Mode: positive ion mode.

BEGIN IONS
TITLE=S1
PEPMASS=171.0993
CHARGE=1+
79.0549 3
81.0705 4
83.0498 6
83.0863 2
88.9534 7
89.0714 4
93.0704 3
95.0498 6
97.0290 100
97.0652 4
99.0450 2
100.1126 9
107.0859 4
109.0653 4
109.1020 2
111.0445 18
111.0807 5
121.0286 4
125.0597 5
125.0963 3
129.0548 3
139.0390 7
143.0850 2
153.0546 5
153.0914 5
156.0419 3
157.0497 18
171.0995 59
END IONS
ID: Low-mass fragments fit 111.0445 C6H7O2+, 97.0290 C5H5O2+, 95.0498 C6H7O+. Retention time: 2.8 min.

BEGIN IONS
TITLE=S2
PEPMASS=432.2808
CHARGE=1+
87.0447 5 C4H7O2+
89.0603 100 C4H9O2+
107.0709 1
131.0708 2
133.0862 71 C6H13O3+
177.1123 18 C8H17O4+
221.1389 2
239.1480 1
283.1739 1
327.2007 2
333.0962 1
337.0903 1
351.1080 1
371.2280 2
379.1005 2
379.1385 1
397.1108 1
415.2541 17 C18H39O10+ (loss of NH3)
END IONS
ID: Likely Nonaethylene glycol, OCCOCCOCCOCCOCCOCCOCCOCCOCCO (C18H38O10, [M+NH4]+). Class: Organooxygen compounds. Confidence 0.88. Retention time: 3.0 min.
Ranked candidates for C18H38O10 [M+NH4]+: Nonaethylene glycol, OCCOCCOCCOCCOCCOCCOCCOCCOCCO, p=0.88 | other, p=0.12

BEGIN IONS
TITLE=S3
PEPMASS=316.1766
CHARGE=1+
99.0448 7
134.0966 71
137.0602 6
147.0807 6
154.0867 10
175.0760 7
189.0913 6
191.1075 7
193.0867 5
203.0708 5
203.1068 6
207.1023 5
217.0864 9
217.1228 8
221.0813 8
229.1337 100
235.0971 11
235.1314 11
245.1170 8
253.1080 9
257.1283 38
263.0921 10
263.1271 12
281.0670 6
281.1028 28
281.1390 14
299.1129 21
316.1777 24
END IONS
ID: Low-mass fragments fit 154.0867 C8H12NO2+, 134.0966 C9H12N+, 99.0448 C5H7O2+. Retention time: 3.0 min.

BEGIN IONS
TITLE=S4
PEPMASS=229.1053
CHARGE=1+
93.0708 6 C7H9+ (loss of C2H9NaO5)
95.0498 15 C6H7O+ (loss of C3H11NaO4)
95.0861 7 C7H11+ (loss of C2H7NaO5)
99.0447 6 C5H7O2+ (loss of C4H11NaO3)
107.0863 6 C8H11+ (loss of CH7NaO5)
109.0290 7 C6H5O2+ (loss of C3H13NaO3)
109.0652 9 C7H9O+ (loss of C2H9NaO4)
123.0446 8 C7H7O2+ (loss of C2H11NaO3)
123.0809 9 C8H11O+ (loss of CH7NaO4)
125.0603 6 C7H9O2+ (loss of C2H9NaO3)
137.0602 9 C8H9O2+ (loss of CH9NaO3)
139.0759 7 C8H11O2+ (loss of CH7NaO3)
151.0401 12
151.0760 10 C9H11O2+ (loss of H7NaO3)
155.0341 8
165.0556 10
165.0917 10
169.0497 20
169.0870 9 C9H13O3+ (loss of H5NaO2)
179.0347 9
179.0713 8
183.0662 11
183.1038 6
193.0867 8
197.0447 8
211.0609 6
211.0977 8
229.1053 100 C9H18NaO5+ (precursor)
END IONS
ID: Tentative composition C9H18NaO5+. The call may need more than this one scan. Confidence 0.68. Retention time: 2.9 min.

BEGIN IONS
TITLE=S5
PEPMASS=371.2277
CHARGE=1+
89.0603 100 C4H9O2+
95.0499 7 C6H7O+
111.0448 8 C6H7O2+
133.0861 61 C6H13O3+
141.0549 7 C7H9O3+
145.0652 6 C10H9O+
149.0605 7 C9H9O2+
163.0764 5 C10H11O2+
167.0704 5 C9H11O3+
177.0547 6 C10H9O3+ (loss of C6H26O6)
177.1125 12 C8H17O4+ (loss of C8H18O5)
181.0494 7 C9H9O4+ (loss of C7H26O5)
189.0918 8 C12H13O2+ (loss of C4H22O7)
203.0719 6
217.0518 6
219.0657 6
219.1019 6
221.0800 7
233.0442 6
261.0405 7
289.1073 5
317.0995 5
325.0940 6
335.1119 6
336.1120 6
353.0834 8
354.1222 6
371.2315 10 C16H35O9+ (precursor)
END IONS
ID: Tentative composition C16H35O9+. Confidence 0.60. Retention time: 2.9 min.

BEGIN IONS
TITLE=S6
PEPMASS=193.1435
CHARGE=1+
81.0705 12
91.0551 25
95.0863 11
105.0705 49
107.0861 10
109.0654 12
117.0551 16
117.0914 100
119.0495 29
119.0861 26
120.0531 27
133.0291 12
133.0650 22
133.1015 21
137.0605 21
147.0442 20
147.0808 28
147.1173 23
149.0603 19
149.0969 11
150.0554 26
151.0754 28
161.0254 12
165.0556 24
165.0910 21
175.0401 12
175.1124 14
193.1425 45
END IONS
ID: C9H21O4+; most likely C9H20O4 as [M+H]+. No structure assigned. Retention time: 2.9 min.

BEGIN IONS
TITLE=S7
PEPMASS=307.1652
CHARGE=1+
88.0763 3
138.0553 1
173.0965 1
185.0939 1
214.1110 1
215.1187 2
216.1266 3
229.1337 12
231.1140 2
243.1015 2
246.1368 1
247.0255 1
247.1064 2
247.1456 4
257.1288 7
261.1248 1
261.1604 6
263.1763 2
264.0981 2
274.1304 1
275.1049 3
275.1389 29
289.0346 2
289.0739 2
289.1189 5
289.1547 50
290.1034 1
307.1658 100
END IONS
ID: Ion formula C16H23N2O4+; adduct and structure open. Retention time: 2.8 min.

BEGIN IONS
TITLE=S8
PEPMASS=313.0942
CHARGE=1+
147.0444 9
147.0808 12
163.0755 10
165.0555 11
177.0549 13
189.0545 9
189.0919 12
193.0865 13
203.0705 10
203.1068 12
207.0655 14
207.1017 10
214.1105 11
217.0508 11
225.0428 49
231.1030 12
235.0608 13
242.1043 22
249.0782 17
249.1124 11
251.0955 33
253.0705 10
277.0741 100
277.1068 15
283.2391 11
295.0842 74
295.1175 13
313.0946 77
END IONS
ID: Neutral losses: H2O to 295.0842, 2 H2O to 277.0741, CH2O2 + H2O to 249.0782. Retention time: 2.8 min.

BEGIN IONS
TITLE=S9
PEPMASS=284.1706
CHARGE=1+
87.0446 2
89.0603 18 C4H9O2+ (loss of C7H17NO5)
95.0496 2
103.0396 4
103.0761 2
117.0551 100 C5H9O3+ (loss of C6H17NO4)
131.0708 2
133.0863 13 C6H13O3+ (loss of C5H13NO4)
133.1017 3
161.0814 5
192.0650 2
206.0815 2
207.1232 2
210.1501 2
221.0825 2
223.1234 6
224.0930 4
234.0780 2
235.0605 2
238.1341 4
240.1500 14
249.0763 2
249.1133 2
252.0866 3
266.0684 3
266.1038 4
267.0866 4
267.1449 20 C11H23O7+ (loss of NH3)
END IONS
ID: [M+NH4]+ of C11H22O7; best candidate, uncertain: COC(=O)COCCOCCOCCOCCO. Confidence 0.66. Retention time: 2.9 min.
Ranked candidates for C11H22O7 [M+NH4]+: COC(=O)COCCOCCOCCOCCO, p=0.66 | other, p=0.34

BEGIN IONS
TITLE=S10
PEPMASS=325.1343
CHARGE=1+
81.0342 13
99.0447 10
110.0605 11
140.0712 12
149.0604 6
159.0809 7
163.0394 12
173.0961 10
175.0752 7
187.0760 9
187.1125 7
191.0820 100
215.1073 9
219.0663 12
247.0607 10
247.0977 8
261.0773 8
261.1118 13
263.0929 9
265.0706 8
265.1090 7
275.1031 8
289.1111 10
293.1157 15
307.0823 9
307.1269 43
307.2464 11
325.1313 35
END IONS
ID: Reads as calcium adduct ion (CaC10H27N3O4S+). Confidence 0.59. Retention time: 3.0 min.

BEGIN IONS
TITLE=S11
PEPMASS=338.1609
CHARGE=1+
87.0446 2 C4H7O2+
87.0812 2 C5H11O+
97.0654 2 C6H9O+
99.0446 1 C5H7O2+
101.0601 1 C5H9O2+
127.0396 1 C6H7O3+
127.0756 1 C7H11O2+
136.0757 1 C8H10NO+
163.0626 1
164.0709 3 C9H10NO2+ (loss of C8H14O4)
174.0552 2 C10H8NO2+ (loss of C7H16O4)
185.0978 1 C13H13O+ (loss of C4H11NO5)
192.0658 14 C10H10NO3+ (loss of C7H14O3)
202.0874 1 C12H12NO2+ (loss of C5H12O4)
210.0764 12 C10H12NO4+ (loss of C7H12O2)
220.0982 1 C12H14NO3+ (loss of C5H10O3)
274.1088 2 C15H16NO4+ (loss of C2H8O2)
292.1537 1
302.1070 1
302.1406 2 C17H20NO4+ (loss of 2 H2O)
303.0500 1
306.1332 1
320.1136 2
320.1501 10 C17H22NO5+ (loss of H2O)
320.1871 1
321.1005 1
321.1401 1
338.1604 100 C17H24NO6+ (precursor)
END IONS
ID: Tentative composition C17H24NO6+. A better scan would help confirm this. Confidence 0.56. Retention time: 3.0 min.

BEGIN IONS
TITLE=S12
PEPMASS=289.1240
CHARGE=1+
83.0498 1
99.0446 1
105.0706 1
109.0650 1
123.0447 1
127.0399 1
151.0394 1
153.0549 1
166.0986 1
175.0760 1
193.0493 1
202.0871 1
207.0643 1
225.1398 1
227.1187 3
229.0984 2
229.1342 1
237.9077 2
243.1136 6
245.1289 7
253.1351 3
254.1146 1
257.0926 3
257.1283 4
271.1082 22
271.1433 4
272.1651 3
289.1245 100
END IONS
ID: Low-mass fragments fit 127.0399 C6H7O3+, 83.0498 C5H7O+. Retention time: 2.9 min.

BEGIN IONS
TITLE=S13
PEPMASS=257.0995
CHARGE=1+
93.0704 3 C7H9+ (loss of C3H9NaO6)
109.0654 3 C7H9O+ (loss of C3H9NaO5)
111.0444 3 C6H7O2+ (loss of C4H11NaO4)
114.1282 3
119.0859 3 C9H11+ (loss of CH7NaO6)
123.0445 3 C7H7O2+ (loss of C3H11NaO4)
123.0808 4 C8H11O+ (loss of C2H7NaO5)
125.0596 3 C7H9O2+ (loss of C3H9NaO4)
135.0808 3 C9H11O+ (loss of CH7NaO5)
137.0598 7 C8H9O2+ (loss of C2H9NaO4)
151.0758 6 C9H11O2+ (loss of CH7NaO4)
153.0548 3 C8H9O3+ (loss of C2H9NaO3)
161.0601 2 C10H9O2+ (loss of H9NaO4)
161.0965 4
165.0551 4 C9H9O3+ (loss of CH9NaO3)
165.0911 4 C10H13O2+ (loss of H5NaO4)
173.0925 3
179.0707 8 C10H11O3+ (loss of H7NaO3)
179.1071 4
193.0867 5
197.0446 4
197.0807 3 C10H13O4+ (loss of H5NaO2)
211.0603 3
211.0977 3
221.1174 4
229.0607 12
239.0926 6
257.1000 100 C10H18NaO6+ (precursor)
END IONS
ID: Tentative composition C10H18NaO6+. This ion alone may not settle the call. Confidence 0.78. Retention time: 2.9 min.

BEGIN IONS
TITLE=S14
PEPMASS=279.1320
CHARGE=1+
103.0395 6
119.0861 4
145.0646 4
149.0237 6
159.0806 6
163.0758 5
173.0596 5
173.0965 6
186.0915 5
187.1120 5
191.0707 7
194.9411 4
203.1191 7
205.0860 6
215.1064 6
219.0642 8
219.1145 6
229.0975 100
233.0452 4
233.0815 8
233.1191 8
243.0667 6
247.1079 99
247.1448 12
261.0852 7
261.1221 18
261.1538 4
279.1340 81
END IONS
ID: Neutral losses: H2O to 261.1221, CH4O to 247.1079. Low-mass fragments fit 103.0395 C4H7O3+. Retention time: 2.9 min.

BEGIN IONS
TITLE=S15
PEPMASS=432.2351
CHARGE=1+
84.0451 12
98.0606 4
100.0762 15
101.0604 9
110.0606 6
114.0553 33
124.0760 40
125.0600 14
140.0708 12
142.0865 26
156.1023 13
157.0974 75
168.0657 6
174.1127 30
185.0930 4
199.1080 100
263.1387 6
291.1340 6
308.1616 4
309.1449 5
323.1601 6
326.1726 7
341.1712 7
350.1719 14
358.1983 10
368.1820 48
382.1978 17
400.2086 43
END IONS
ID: Low-mass fragments fit 124.0760 C7H10NO+, 114.0553 C5H8NO2+, 110.0606 C6H8NO+, 101.0604 C5H9O2+, 100.0762 C5H10NO+, 84.0451 C4H6NO+. Retention time: 2.8 min.

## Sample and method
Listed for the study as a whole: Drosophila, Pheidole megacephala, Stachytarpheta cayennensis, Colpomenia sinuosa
Acquired on: Q Exactive
Method: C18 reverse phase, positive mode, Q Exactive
Extract: methanol (100%)
Latitude and longitude as deposited: 21.62 N, 158.01 W
Material: seawater dissolved organic matter
Title: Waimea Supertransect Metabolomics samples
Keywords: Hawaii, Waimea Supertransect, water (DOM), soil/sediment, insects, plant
